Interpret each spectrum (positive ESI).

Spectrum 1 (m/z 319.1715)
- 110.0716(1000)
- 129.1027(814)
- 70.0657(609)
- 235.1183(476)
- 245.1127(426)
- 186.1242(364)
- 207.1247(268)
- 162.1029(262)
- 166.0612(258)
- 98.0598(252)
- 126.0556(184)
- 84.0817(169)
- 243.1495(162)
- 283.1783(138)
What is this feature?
Fragments with one fitting formula: 162.1029 C9H12N3+, 110.0716 C5H8N3+, 84.0817 C5H10N+, 70.0657 C4H8N+. Commonly read as 110.0716 (histidine immonium), 84.0817 (lysine or pipecolate immonium), 70.0657 (proline immonium), though other structures fit. No formula scored well. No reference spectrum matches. RT 146 s.

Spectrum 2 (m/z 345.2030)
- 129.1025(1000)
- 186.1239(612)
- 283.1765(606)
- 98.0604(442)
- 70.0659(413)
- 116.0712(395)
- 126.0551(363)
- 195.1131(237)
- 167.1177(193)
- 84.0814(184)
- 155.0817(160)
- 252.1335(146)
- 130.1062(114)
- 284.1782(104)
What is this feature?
Fragments with one fitting formula: 129.1025 C6H13N2O+, 116.0712 C5H10NO2+, 98.0604 C5H8NO+, 84.0814 C5H10N+, 70.0659 C4H8N+. Commonly read as 84.0814 (lysine or pipecolate immonium), 70.0659 (proline immonium), though other structures fit. No formula scored well. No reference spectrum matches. RT 145 s.

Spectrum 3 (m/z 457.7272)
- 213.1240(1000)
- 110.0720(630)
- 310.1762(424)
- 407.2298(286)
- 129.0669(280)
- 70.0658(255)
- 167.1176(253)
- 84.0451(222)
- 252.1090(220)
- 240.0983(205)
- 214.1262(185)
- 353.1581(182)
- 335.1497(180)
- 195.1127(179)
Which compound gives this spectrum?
Fragments with one fitting formula: 84.0451 C4H6NO+, 70.0658 C4H8N+. Commonly read as 84.0451 (glutamate or glutamine fragment), 70.0658 (proline immonium), though other structures fit. No formula scored well. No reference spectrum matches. RT 146 s.

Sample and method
Organism or sample type: Homo sapiens
MS platform: maXis
This injection: material: saliva; treatment: before tooth brushing; time: time point 1; extract: methanol
Project: SEED - Saliva Metabolomics
Repository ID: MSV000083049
